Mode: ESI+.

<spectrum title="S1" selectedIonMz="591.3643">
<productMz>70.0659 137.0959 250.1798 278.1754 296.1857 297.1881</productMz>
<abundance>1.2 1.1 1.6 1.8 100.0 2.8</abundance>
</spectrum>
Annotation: Ion formula probably C32H51N2O8+. Confidence 0.86. Energy setting: 27.5.
Assigned peaks: m/z 296.1857 C16H26NO4+

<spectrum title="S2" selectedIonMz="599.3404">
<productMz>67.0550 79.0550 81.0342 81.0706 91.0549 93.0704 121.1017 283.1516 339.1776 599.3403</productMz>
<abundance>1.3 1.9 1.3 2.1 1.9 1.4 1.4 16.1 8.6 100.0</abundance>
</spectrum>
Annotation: Ion formula probably C29H52NaO11+. Confidence 0.59. Energy setting: 27.5.
Assigned peaks: m/z 67.0550 C5H7+ | m/z 79.0550 C6H7+ | m/z 81.0342 C5H5O+ | m/z 81.0706 C6H9+ | m/z 91.0549 C7H7+ | m/z 93.0704 C7H9+ | m/z 121.1017 C9H13+ | m/z 283.1516 C13H24NaO5+ | m/z 339.1776 C16H28NaO6+ | m/z 599.3403 precursor

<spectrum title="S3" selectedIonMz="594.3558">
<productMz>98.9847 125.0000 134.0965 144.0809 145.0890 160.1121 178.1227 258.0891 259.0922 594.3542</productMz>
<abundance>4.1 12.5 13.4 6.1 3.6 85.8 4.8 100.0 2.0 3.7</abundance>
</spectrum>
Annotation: Formula candidates: C32H53NO7P+ (90% of fragment height). If right, neutral C32H52NO7P, [M+H]+. Under C32H53NO7P+: fragments: 258.0891 C11H17NO4P+, 178.1227 C11H16NO+, 160.1121 C11H14N+, 144.0809 C10H10N+, 134.0965 C9H12N+, 125.0000 C2H6O4P+, 98.9847 H4O4P+. Energy setting: 27.5.

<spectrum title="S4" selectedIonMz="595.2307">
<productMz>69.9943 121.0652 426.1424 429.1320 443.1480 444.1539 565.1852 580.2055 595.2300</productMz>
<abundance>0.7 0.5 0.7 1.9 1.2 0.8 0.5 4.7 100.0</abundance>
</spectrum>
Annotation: Ion formula probably C34H36NaO8+. Confidence 0.52. Energy setting: 27.5.
Assigned peaks: m/z 121.0652 C8H9O+ | m/z 426.1424 C25H23NaO5+• | m/z 444.1539 C25H25NaO6+• | m/z 565.1852 C32H30NaO8+ | m/z 580.2055 C33H33NaO8+• | m/z 595.2300 precursor

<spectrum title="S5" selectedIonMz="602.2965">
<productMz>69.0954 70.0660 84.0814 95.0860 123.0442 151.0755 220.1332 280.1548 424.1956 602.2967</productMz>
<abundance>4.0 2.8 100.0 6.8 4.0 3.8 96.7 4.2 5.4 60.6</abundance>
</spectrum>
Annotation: Formula candidates: C32H44NO10+ (76% of fragment height). Under C32H44NO10+: fragments: 424.1956 C21H30NO8+, 280.1548 C15H22NO4+, 220.1332 C13H18NO2+, 123.0442 C7H7O2+, 95.0860 C7H11+. Energy setting: 27.5.

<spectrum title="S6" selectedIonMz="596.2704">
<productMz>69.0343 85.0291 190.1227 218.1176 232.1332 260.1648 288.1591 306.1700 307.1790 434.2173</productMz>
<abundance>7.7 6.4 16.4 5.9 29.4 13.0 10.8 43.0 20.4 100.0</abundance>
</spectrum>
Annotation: Likely formula C29H41NO12 ([M+H]+, ion C29H42NO12+). Confidence 0.83. Energy setting: 27.5.
Assigned peaks: m/z 69.0343 C4H5O+ | m/z 85.0291 C4H5O2+ | m/z 190.1227 C12H16NO+ | m/z 218.1176 C13H16NO2+ | m/z 232.1332 C14H18NO2+ | m/z 260.1648 C16H22NO2+ | m/z 288.1591 C17H22NO3+ | m/z 306.1700 C17H24NO4+ | m/z 307.1790 C17H25NO4+• | m/z 434.2173 C23H32NO7+

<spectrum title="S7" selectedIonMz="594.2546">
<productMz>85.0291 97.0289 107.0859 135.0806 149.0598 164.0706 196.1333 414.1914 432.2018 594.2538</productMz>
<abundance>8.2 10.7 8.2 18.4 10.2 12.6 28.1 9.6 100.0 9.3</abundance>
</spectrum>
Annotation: Likely formula C29H39NO12 ([M+H]+, ion C29H40NO12+). Confidence 0.81. Energy setting: 27.5.
Assigned peaks: m/z 85.0291 C4H5O2+ | m/z 97.0289 C5H5O2+ | m/z 107.0859 C8H11+ | m/z 135.0806 C9H11O+ | m/z 149.0598 C9H9O2+ | m/z 164.0706 C9H10NO2+ | m/z 196.1333 C11H18NO2+ | m/z 414.1914 C23H28NO6+ | m/z 432.2018 C23H30NO7+ | m/z 594.2538 precursor

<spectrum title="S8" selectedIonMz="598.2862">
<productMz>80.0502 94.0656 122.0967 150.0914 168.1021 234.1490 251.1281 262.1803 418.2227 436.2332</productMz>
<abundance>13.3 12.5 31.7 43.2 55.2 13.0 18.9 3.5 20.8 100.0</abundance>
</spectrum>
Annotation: Likely formula C29H43NO12 ([M+H]+, ion C29H44NO12+). Confidence 0.87. Energy setting: 27.5.
Assigned peaks: m/z 80.0502 C5H6N+ | m/z 94.0656 C6H8N+ | m/z 122.0967 C8H12N+ | m/z 150.0914 C9H12NO+ | m/z 168.1021 C9H14NO2+ | m/z 234.1490 C14H20NO2+ | m/z 251.1281 C14H19O4+ | m/z 418.2227 C23H32NO6+ | m/z 436.2332 C23H34NO7+

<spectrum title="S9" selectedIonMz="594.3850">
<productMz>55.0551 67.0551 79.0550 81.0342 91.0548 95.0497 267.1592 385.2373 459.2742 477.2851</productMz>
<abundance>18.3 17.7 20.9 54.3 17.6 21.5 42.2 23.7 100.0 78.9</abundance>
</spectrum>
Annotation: Fragments with one fitting formula: 95.0497 C6H7O+, 91.0548 C7H7+. Often a marker: 91.0548 (benzyl or tropylium); isomers are possible. Energy setting: 27.5.

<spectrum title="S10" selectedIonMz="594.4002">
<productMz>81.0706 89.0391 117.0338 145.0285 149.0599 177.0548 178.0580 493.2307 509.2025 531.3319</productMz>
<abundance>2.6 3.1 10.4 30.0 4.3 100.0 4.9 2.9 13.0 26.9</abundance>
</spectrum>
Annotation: Ion formula probably C33H56NO8+. Confidence 0.87. Energy setting: 27.5.
Assigned peaks: m/z 117.0338 C8H5O+ | m/z 145.0285 C9H5O2+ | m/z 149.0599 C9H9O2+ | m/z 177.0548 C10H9O3+ | m/z 531.3319 C31H47O7+

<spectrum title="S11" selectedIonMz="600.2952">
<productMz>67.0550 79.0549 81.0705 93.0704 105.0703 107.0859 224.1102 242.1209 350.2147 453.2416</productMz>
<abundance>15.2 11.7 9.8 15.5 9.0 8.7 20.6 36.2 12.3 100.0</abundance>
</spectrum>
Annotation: Fragments with one fitting formula: 107.0859 C8H11+, 105.0703 C8H9+, 93.0704 C7H9+. Energy setting: 27.5.

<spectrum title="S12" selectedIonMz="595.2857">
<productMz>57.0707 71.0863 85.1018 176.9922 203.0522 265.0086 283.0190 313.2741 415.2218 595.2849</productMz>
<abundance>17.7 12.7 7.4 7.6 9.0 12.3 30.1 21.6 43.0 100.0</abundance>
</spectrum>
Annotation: Likely the lipid LPI 16:0 (C25H49O12P, [M+Na]+). Confidence 0.80. Energy setting: 27.5.
Assigned peaks: m/z 57.0707 C4H9+ | m/z 71.0863 C5H11+ | m/z 85.1018 C6H13+ | m/z 176.9922 C3H7NaO5P+ | m/z 203.0522 C6H12NaO6+ | m/z 265.0086 C6H11NaO8P+ | m/z 283.0190 C6H13NaO9P+ | m/z 313.2741 C19H37O3+ | m/z 415.2218 C19H37NaO6P+ | m/z 595.2849 precursor

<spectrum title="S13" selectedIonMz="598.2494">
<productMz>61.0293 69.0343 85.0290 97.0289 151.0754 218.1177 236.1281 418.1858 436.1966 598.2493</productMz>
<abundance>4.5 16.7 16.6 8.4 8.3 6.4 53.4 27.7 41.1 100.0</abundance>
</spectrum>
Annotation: Likely formula C28H39NO13 ([M+H]+, ion C28H40NO13+). Confidence 0.90. Energy setting: 27.5.
Assigned peaks: m/z 61.0293 C2H5O2+ | m/z 69.0343 C4H5O+ | m/z 85.0290 C4H5O2+ | m/z 97.0289 C5H5O2+ | m/z 151.0754 C9H11O2+ | m/z 218.1177 C13H16NO2+ | m/z 236.1281 C13H18NO3+ | m/z 418.1858 C22H28NO7+ | m/z 436.1966 C22H30NO8+ | m/z 598.2493 precursor
Ranked candidates for C28H39NO13 [M+H]+: COC1=C(C)C(=O)OC1=C1OC23OC4CC(C2C1C)N1CCC3C41C(O)C(CCO)OC1OC(CO)C(O)C(O)C1O (in silico), p=0.06 | COC1=C(C)C(=O)OC1=C1OC23OC4CC(C2C1C)N1CCC3C41C(O)C(O)CCOC1OC(CO)C(O)C(O)C1O (in silico), p=0.05 | not listed, p=0.89

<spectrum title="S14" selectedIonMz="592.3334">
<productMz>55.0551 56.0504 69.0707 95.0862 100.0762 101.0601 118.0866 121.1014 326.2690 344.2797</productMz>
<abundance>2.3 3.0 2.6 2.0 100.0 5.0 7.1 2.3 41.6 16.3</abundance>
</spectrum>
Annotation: Ion formula probably C28H50NO12+. Confidence 0.80. Energy setting: 27.5.
Assigned peaks: m/z 100.0762 C5H10NO+ | m/z 101.0601 C5H9O2+ | m/z 118.0866 C5H12NO2+ | m/z 326.2690 C19H36NO3+ | m/z 344.2797 C19H38NO4+

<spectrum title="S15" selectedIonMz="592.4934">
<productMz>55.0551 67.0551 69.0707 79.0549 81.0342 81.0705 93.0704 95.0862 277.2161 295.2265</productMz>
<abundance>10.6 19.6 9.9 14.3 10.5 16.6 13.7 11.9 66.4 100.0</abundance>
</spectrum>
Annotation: Likely formula C36H62O5 ([M+NH4]+, ion C36H66NO5+). Confidence 0.83. Energy setting: 27.5.
Assigned peaks: m/z 55.0551 C4H7+ | m/z 67.0551 C5H7+ | m/z 69.0707 C5H9+ | m/z 79.0549 C6H7+ | m/z 81.0342 C5H5O+ | m/z 81.0705 C6H9+ | m/z 93.0704 C7H9+ | m/z 95.0862 C7H11+ | m/z 277.2161 C18H29O2+ | m/z 295.2265 C18H31O3+

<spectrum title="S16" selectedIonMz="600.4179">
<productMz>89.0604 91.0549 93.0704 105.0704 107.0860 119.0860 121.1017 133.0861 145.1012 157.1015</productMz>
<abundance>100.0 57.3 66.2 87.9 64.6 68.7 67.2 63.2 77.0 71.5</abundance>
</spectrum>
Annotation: Fragments with one fitting formula: 157.1015 C12H13+, 145.1012 C11H13+, 133.0861 C6H13O3+, 121.1017 C9H13+, 119.0860 C9H11+, 107.0860 C8H11+, 105.0704 C8H9+, 93.0704 C7H9+. Often a marker: 133.0861 (polyethylene glycol unit); isomers are possible. Energy setting: 27.5.

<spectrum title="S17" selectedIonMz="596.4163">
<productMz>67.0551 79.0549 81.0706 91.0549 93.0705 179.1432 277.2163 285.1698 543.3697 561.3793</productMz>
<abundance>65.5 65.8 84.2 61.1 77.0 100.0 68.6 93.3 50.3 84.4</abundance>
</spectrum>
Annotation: Ion formula probably C33H58NO8+. Energy setting: 27.5.
Assigned peaks: m/z 67.0551 C5H7+ | m/z 79.0549 C6H7+ | m/z 81.0706 C6H9+ | m/z 91.0549 C7H7+ | m/z 93.0705 C7H9+ | m/z 179.1432 C12H19O+ | m/z 277.2163 C18H29O2+ | m/z 285.1698 C15H25O5+ | m/z 543.3697 C33H51O6+ | m/z 561.3793 C33H53O7+

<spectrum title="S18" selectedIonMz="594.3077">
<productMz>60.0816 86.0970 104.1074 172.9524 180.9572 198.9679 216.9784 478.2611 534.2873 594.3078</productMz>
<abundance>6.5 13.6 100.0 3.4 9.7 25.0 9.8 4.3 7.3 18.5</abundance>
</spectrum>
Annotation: Fragments with one fitting formula: 104.1074 C5H14NO+, 86.0970 C5H12N+. Often a marker: 104.1074 (choline); isomers are possible. Energy setting: 27.5.

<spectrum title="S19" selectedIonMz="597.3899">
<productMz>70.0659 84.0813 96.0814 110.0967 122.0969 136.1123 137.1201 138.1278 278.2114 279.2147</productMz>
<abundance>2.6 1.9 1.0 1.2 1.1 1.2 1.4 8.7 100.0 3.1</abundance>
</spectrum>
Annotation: Fragments with one fitting formula: 138.1278 C9H16N+. Formula candidates: C35H53N2O6+ (86% of fragment height). Energy setting: 27.5.

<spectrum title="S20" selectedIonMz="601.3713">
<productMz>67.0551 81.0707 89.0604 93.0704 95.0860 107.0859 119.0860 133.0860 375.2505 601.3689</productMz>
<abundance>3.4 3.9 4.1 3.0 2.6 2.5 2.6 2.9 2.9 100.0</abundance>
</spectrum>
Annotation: Fragments with one fitting formula: 133.0860 C6H13O3+, 119.0860 C9H11+, 107.0859 C8H11+, 95.0860 C7H11+, 93.0704 C7H9+. Often a marker: 133.0860 (polyethylene glycol unit); isomers are possible. Energy setting: 27.5.

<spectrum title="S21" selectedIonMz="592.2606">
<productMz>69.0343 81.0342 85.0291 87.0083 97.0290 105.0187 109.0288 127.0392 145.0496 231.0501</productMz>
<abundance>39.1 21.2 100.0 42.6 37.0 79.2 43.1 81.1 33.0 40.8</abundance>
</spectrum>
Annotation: Ion formula probably C26H42NO14+. Confidence 0.84. Energy setting: 27.5.
Assigned peaks: m/z 69.0343 C4H5O+ | m/z 81.0342 C5H5O+ | m/z 85.0291 C4H5O2+ | m/z 87.0083 C3H3O3+ | m/z 97.0290 C5H5O2+ | m/z 105.0187 C3H5O4+ | m/z 109.0288 C6H5O2+ | m/z 127.0392 C6H7O3+ | m/z 145.0496 C6H9O4+ | m/z 231.0501 C9H11O7+

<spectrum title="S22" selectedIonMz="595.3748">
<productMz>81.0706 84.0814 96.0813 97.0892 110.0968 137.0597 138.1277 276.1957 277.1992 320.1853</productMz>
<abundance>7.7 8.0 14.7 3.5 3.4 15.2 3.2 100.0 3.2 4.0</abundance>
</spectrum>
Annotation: Fragments with one fitting formula: 96.0813 C6H10N+, 84.0814 C5H10N+. Formula candidates: C35H51N2O6+ (88% of fragment height). Energy setting: 27.5.

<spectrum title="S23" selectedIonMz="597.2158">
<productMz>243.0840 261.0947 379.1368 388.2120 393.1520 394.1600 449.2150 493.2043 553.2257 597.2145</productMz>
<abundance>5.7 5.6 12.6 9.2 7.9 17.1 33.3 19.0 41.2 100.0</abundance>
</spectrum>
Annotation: Ion formula probably C26H38NaO14+. Confidence 0.58. Energy setting: 27.5.
Assigned peaks: m/z 243.0840 C9H16NaO6+ | m/z 261.0947 C9H18NaO7+ | m/z 379.1368 C17H24NaO8+ | m/z 393.1520 C18H26NaO8+ | m/z 394.1600 C18H27NaO8+• | m/z 449.2150 C22H34NaO8+ | m/z 493.2043 C23H34NaO10+ | m/z 553.2257 C25H38NaO12+ | m/z 597.2145 precursor

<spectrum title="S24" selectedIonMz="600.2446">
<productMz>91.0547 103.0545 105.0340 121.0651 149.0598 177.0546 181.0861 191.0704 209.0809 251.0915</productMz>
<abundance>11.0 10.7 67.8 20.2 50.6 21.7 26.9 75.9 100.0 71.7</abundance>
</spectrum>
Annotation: Formula candidates: C31H38NO11+ (91% of fragment height). Under C31H38NO11+: peaks explained: 251.0915 C13H15O5+, 209.0809 C11H13O4+, 191.0704 C11H11O3+, 181.0861 C10H13O3+, 177.0546 C10H9O3+, 149.0598 C9H9O2+, 121.0651 C8H9O+, 105.0340 C7H5O+, 103.0545 C8H7+, 91.0547 C7H7+. Energy setting: 27.5.

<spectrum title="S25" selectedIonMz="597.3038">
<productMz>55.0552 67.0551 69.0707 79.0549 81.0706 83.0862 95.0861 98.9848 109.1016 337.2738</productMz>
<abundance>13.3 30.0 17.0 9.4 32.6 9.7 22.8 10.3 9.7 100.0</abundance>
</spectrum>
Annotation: A weak lead: LPI 18:2, C27H49O12P, [M+H]+. Confidence 0.59. Energy setting: 27.5.
Assigned peaks: m/z 55.0552 C4H7+ | m/z 67.0551 C5H7+ | m/z 69.0707 C5H9+ | m/z 79.0549 C6H7+ | m/z 81.0706 C6H9+ | m/z 83.0862 C6H11+ | m/z 95.0861 C7H11+ | m/z 98.9848 H4O4P+ | m/z 109.1016 C8H13+ | m/z 337.2738 C21H37O3+

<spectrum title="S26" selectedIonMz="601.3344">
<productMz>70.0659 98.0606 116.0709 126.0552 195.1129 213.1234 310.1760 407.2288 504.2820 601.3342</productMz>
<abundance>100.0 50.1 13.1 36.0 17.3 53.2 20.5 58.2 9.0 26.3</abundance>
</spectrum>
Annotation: Likely O=C(O)C1CCCN1C(=O)C1CCCN1C(=O)C1CCCN1C(=O)C1CCCN1C(=O)C1CCCN1C(=O)C1CCCN1 or a close isomer (C30H44N6O7, [M+H]+). Confidence 0.74. Energy setting: 27.5.
Assigned peaks: m/z 70.0659 C4H8N+ | m/z 98.0606 C5H8NO+ | m/z 116.0709 C5H10NO2+ | m/z 126.0552 C6H8NO2+ | m/z 195.1129 C10H15N2O2+ | m/z 213.1234 C10H17N2O3+ | m/z 310.1760 C15H24N3O4+ | m/z 407.2288 C20H31N4O5+ | m/z 504.2820 C25H38N5O6+ | m/z 601.3342 precursor
Ranked candidates for C30H44N6O7 [M+H]+: O=C(O)C1CCCN1C(=O)C1CCCN1C(=O)C1CCCN1C(=O)C1CCCN1C(=O)C1CCCN1C(=O)C1CCCN1, p=0.74 | not listed, p=0.26

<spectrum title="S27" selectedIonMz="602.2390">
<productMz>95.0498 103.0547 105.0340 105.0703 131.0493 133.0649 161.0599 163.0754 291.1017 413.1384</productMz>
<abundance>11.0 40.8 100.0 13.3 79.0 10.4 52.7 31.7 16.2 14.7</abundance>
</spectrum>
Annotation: Formula candidates: C34H36NO9+ (100% of fragment height). Under C34H36NO9+: main product ions: 413.1384 C26H21O5+, 291.1017 C19H15O3+, 163.0754 C10H11O2+, 161.0599 C10H9O2+, 133.0649 C9H9O+, 131.0493 C9H7O+, 105.0703 C8H9+, 105.0340 C7H5O+, 103.0547 C8H7+, 95.0498 C6H7O+. Energy setting: 27.5.

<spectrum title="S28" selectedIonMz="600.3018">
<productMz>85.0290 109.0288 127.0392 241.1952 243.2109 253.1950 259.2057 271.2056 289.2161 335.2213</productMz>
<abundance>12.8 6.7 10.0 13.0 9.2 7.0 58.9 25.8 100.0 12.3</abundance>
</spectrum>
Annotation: Likely formula C29H42O12 ([M+NH4]+, ion C29H46NO12+). Confidence 0.71. Energy setting: 27.5.
Assigned peaks: m/z 85.0290 C4H5O2+ | m/z 109.0288 C6H5O2+ | m/z 127.0392 C6H7O3+ | m/z 241.1952 C18H25+ | m/z 243.2109 C18H27+ | m/z 253.1950 C19H25+ | m/z 259.2057 C18H27O+ | m/z 271.2056 C19H27O+ | m/z 289.2161 C19H29O2+ | m/z 335.2213 C20H31O4+

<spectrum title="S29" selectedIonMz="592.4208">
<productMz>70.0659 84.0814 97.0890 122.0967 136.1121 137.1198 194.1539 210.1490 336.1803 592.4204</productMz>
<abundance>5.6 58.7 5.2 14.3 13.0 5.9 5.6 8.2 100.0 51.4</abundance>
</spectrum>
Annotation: Formula candidates: C34H58NO7+ (90% of fragment height). Under C34H58NO7+: peaks explained: 336.1803 C18H26NO5+, 210.1490 C12H20NO2+, 194.1539 C12H20NO+, 136.1121 C9H14N+, 122.0967 C8H12N+, 84.0814 C5H10N+, 70.0659 C4H8N+. Energy setting: 27.5.

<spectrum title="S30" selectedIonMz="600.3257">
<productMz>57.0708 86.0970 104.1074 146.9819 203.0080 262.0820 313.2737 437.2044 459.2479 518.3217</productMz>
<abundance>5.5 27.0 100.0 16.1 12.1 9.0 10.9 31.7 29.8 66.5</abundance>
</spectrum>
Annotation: Fragments with one fitting formula: 104.1074 C5H14NO+, 86.0970 C5H12N+. Often a marker: 104.1074 (choline), 86.0970 (leucine or isoleucine immonium); isomers are possible. Energy setting: 27.5.

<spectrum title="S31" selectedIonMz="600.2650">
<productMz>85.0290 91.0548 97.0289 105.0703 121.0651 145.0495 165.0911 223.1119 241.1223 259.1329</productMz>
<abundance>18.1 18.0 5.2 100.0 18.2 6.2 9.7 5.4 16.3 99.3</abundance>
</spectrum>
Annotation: Likely formula C28H38O13 ([M+NH4]+, ion C28H42NO13+). Confidence 0.82. Energy setting: 27.5.
Assigned peaks: m/z 85.0290 C4H5O2+ | m/z 91.0548 C7H7+ | m/z 97.0289 C5H5O2+ | m/z 105.0703 C8H9+ | m/z 121.0651 C8H9O+ | m/z 145.0495 C6H9O4+ | m/z 165.0911 C10H13O2+ | m/z 223.1119 C16H15O+ | m/z 241.1223 C16H17O2+ | m/z 259.1329 C16H19O3+

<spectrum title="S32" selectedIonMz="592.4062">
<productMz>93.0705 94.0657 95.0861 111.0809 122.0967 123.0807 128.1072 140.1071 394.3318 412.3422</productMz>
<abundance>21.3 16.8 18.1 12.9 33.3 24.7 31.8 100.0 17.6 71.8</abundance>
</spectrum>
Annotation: Likely the lipid HexCer 24:1;O4 (C30H57NO10, [M+H]+). Confidence 0.75. Energy setting: 27.5.
Assigned peaks: m/z 93.0705 C7H9+ | m/z 94.0657 C6H8N+ | m/z 95.0861 C7H11+ | m/z 111.0809 C7H11O+ | m/z 122.0967 C8H12N+ | m/z 123.0807 C8H11O+ | m/z 128.1072 C7H14NO+ | m/z 140.1071 C8H14NO+ | m/z 394.3318 C24H44NO3+ | m/z 412.3422 C24H46NO4+

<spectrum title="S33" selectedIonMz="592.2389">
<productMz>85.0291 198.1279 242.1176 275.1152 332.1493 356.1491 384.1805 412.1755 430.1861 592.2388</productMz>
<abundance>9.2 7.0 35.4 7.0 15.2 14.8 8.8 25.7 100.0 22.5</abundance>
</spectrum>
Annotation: Likely formula C29H37NO12 ([M+H]+, ion C29H38NO12+). Confidence 0.84. Energy setting: 27.5.
Assigned peaks: m/z 85.0291 C4H5O2+ | m/z 198.1279 C14H16N+ | m/z 242.1176 C15H16NO2+ | m/z 332.1493 C18H22NO5+ | m/z 356.1491 C20H22NO5+ | m/z 384.1805 C22H26NO5+ | m/z 412.1755 C23H26NO6+ | m/z 430.1861 C23H28NO7+ | m/z 592.2388 precursor

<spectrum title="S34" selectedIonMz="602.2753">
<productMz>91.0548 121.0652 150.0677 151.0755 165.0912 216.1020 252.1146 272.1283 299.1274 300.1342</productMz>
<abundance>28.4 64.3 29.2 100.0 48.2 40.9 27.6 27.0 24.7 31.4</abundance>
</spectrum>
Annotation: Formula candidates: C35H40NO8+ (95% of fragment height). Under C35H40NO8+: main product ions: 299.1274 C18H19O4+, 272.1283 C16H18NO3+, 216.1020 C13H14NO2+, 165.0912 C10H13O2+, 151.0755 C9H11O2+, 121.0652 C8H9O+, 91.0548 C7H7+. Energy setting: 27.5.

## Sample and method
Source given for the study: Stemona japonica
Instrument: Q Exactive
Dataset: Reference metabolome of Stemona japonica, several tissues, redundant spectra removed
